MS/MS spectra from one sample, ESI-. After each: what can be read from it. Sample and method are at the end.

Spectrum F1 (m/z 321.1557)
59.0139:999 [C2H3O2-]
Ion C14H25O8-, likely [M-H]- of C14H26O8; structure open. Confidence 0.72. Energy setting: 27.5.

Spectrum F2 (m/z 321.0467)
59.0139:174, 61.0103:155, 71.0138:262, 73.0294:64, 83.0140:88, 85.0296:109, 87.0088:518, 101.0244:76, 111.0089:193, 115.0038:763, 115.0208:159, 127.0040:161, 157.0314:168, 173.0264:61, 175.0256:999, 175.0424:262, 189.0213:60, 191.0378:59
Small ions: 127.0040 C5H3O4-, 115.0038 C4H3O4-, 111.0089 C5H3O3-, 101.0244 C4H5O3-, 87.0088 C3H3O3-, 85.0296 C4H5O2-, 83.0140 C4H3O2-, 73.0294 C3H5O2-, 71.0138 C3H3O2-, 59.0139 C2H3O2-. Energy setting: 27.5.

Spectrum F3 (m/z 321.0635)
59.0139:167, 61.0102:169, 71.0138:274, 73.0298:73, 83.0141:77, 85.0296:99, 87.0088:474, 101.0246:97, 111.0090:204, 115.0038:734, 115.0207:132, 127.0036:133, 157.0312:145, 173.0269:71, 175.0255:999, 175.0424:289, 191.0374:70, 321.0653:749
Small ions: 127.0036 C5H3O4-, 115.0038 C4H3O4-, 111.0090 C5H3O3-, 101.0246 C4H5O3-, 87.0088 C3H3O3-, 85.0296 C4H5O2-, 83.0141 C4H3O2-, 73.0298 C3H5O2-, 71.0138 C3H3O2-, 59.0139 C2H3O2-. Energy setting: 27.5.

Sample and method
Study organism: Cercis glabra
Mass spectrometer: Q Exactive
Data set: Reference metabolome of Cercis glabra, several tissues, redundant spectra removed
